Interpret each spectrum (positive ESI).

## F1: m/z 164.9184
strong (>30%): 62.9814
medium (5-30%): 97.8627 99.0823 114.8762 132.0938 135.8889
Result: Likely inorganic or metal-containing ion. Estimated probability 0.65. RT 0.9 min. Energy setting: 20.

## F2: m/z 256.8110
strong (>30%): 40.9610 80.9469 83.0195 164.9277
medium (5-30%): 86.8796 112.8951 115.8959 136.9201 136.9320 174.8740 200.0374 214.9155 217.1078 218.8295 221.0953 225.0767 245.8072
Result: Likely inorganic or metal-containing ion. Estimated probability 0.65. RT 0.9 min. Energy setting: 20.

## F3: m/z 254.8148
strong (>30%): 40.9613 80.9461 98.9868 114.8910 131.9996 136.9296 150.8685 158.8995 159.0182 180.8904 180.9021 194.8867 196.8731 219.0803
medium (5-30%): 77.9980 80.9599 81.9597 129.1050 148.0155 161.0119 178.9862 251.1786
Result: Likely inorganic or metal-containing ion. Estimated probability 0.65. RT 1.0 min. Energy setting: 20.

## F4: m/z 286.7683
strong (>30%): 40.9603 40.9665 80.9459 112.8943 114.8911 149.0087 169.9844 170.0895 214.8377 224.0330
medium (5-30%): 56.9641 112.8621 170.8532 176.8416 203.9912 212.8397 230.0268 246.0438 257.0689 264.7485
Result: Likely inorganic or metal-containing ion. Estimated probability 0.65. RT 1.0 min. Energy setting: 20.

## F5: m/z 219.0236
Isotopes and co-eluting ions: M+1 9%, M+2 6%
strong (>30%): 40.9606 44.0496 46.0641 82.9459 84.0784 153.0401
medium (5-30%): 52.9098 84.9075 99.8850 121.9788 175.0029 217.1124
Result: Not annotated. RT 1.0 min. Energy setting: 20.

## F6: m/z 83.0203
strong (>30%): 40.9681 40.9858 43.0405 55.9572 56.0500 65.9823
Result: Best ion formula, uncertain: CH4N2NaO+. Another ion of the same compound would help confirm this. Much of the strong signal is not assigned to this ion. The spectrum may be mixed. RT 1.0 min. Energy setting: 20.

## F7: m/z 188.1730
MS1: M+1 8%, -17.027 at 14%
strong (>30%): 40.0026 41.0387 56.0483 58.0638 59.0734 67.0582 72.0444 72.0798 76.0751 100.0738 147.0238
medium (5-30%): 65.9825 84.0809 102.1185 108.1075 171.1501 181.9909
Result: Best ion formula, uncertain: C9H22N3O+. This scan alone may not settle the call. Estimated probability 0.73. RT 1.1 min. Energy setting: 20.
Peaks:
41.0387 C3H5+
56.0483 C3H6N+
58.0638 C3H8N+
72.0444 C3H6NO+
72.0798 C4H10N+
76.0751 C3H10NO+
84.0809 C5H10N+
100.0738 C5H10NO+ (loss of C4H12N2)
171.1501 C9H19N2O+ (loss of NH3)
Chance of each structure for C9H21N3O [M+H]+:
N1-Acetylspermidine, CC(=O)NCCCNCCCCN (12%)
N8-Acetylspermidine, CC(=O)NCCCCNCCCN (3%)
not listed (85%)

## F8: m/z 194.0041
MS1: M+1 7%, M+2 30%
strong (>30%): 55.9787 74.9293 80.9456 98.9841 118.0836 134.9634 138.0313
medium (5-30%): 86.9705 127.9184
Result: Likely inorganic or metal-containing ion. Estimated probability 0.65. RT 1.2 min. Energy setting: 20.

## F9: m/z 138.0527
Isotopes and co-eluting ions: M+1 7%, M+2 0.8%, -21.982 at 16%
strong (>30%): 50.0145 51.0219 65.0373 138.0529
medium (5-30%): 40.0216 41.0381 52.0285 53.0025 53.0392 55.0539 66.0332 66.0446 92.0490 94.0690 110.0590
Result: Best ion formula, uncertain: C7H8NO2+. Estimated probability 0.68. RT 1.3 min. Energy setting: 20.
Peaks:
41.0381 C3H5+ (loss of C4H3NO2)
51.0219 C4H3+ (loss of C3H5NO2)
53.0025 C3HO+ (loss of C4H7NO)
53.0392 C4H5+ (loss of C3H3NO2)
55.0539 C4H7+ (loss of C3HNO2)
65.0373 C5H5+ (loss of C2H3NO2)
66.0332 C4H4N+ (loss of C3H4O2)
92.0490 C6H6N+ (loss of CH2O2)
110.0590 C6H8NO+ (loss of CO)
138.0529 C7H8NO2+ (precursor)

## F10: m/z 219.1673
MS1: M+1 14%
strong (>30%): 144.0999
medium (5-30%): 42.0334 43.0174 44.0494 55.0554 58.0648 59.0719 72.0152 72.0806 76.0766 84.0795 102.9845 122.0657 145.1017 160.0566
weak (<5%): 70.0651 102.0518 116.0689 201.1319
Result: Best ion formula, uncertain: C10H23N2O3+. Estimated probability 0.81. RT 1.3 min. Energy setting: 20.
Peaks:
42.0334 C2H4N+
43.0174 C2H3O+
44.0494 C2H6N+
55.0554 C4H7+
58.0648 C3H8N+
70.0651 C4H8N+
72.0806 C4H10N+
76.0766 C3H10NO+
84.0795 C5H10N+
116.0689 C5H10NO2+
144.0999 C7H14NO2+ (loss of C3H9NO)

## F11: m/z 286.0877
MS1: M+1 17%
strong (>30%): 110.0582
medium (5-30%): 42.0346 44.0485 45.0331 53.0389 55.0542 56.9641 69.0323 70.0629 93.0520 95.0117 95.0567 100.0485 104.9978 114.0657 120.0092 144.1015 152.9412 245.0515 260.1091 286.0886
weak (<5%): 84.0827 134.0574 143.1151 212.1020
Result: Best ion formula, uncertain: C12H16NO7+. This scan alone may not settle the call. Estimated probability 0.84. RT 1.4 min. Energy setting: 20.
Peaks:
42.0346 C2H4N+
44.0485 C2H6N+
45.0331 C2H5O+
53.0389 C4H5+
55.0542 C4H7+
69.0323 C4H5O+
70.0629 C4H8N+
95.0117 C5H3O2+
110.0582 C6H8NO+
286.0886 C12H16NO7+ (precursor)
Chance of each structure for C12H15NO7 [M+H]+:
Nc1ccc(OC2OC(C(=O)O)C(O)C(O)C2O)cc1 (15%)
Nc1ccccc1OC1OC(C(=O)O)C(O)C(O)C1O (7%)
not listed (78%)

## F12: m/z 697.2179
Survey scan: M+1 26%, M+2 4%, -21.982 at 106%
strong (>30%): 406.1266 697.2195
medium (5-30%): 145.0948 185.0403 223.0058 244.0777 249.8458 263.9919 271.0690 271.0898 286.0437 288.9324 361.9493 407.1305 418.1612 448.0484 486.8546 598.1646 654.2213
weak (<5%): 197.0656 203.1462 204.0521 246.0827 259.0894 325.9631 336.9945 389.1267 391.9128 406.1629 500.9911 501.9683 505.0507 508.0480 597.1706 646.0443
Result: Best ion formula, uncertain: C25H42N2NaO19+. Estimated probability 0.58. RT 1.5 min. Energy setting: 20.
Peaks:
145.0948 C6H13N2O2+
246.0827 C6H16NO9+
288.9324 C4HO15+
325.9631 C7H4NO14+
389.1267 C13H25O13+
391.9128 C4H3NNaO19+
406.1266 C14H25NNaO11+
448.0484 C10H19NNaO17+
508.0480 C15H19NNaO17+
654.2213 C24H41NNaO18+ (loss of HNCO)
697.2195 C25H42N2NaO19+ (precursor)

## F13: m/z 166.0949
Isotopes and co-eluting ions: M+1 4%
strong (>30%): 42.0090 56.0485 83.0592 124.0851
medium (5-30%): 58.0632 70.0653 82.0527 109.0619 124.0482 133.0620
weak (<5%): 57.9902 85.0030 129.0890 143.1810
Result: Best ion formula, uncertain: C8H12N3O+. This scan alone may not settle the call. Estimated probability 0.78. RT 1.5 min. Energy setting: 20.
Peaks:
56.0485 C3H6N+
58.0632 C3H8N+
70.0653 C4H8N+ (loss of C4H4N2O)
83.0592 C4H7N2+ (loss of C4H5NO)
124.0482 C5H6N3O+ (loss of C3H6)
124.0851 C6H10N3+ (loss of C2H2O)

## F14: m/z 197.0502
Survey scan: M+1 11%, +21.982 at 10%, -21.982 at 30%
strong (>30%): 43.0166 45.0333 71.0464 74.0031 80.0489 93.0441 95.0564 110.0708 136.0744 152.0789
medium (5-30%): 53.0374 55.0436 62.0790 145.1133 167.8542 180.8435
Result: Small ions: 43.0166 C2H3O+. RT 1.5 min. Energy setting: 20.

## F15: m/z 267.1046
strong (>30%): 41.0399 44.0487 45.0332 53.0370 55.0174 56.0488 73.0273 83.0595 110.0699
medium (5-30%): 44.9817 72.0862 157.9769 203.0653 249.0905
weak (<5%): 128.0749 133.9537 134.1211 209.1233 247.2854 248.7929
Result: Small ions: 73.0273 C3H5O2+, 56.0488 C3H6N+, 55.0174 C3H3O+, 45.0332 C2H5O+, 44.0487 C2H6N+, 41.0399 C3H5+. Ranked ion formulas (unconfirmed): C9H16N4NaO4+ 0.11. RT 1.5 min. Energy setting: 20.

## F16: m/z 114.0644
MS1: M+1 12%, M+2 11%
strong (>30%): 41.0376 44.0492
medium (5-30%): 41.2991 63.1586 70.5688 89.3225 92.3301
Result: Ion C4H8N3O+, likely [M+H]+ of C4H7N3O; structure open. This scan alone may not settle the call. Estimated probability 0.90. RT 1.6 min. Energy setting: 20.
Peaks:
41.0376 C3H5+ (loss of CH3N3O)
44.0492 C2H6N+ (loss of C2H2N2O)

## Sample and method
Source: Homo sapiens
Acquired on: Bruker TIMS tof MS
Study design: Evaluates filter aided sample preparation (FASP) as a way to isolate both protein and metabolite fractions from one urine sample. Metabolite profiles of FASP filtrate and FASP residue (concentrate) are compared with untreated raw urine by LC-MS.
Material: urine
Extract: FASP filtrate
This injection: chromatography: Reversed phase; Bruker Intensity Solo 1.8 C18-2 (2.1 × 100 mm 1.8 μm 90 Å); sample source: Urine
Title: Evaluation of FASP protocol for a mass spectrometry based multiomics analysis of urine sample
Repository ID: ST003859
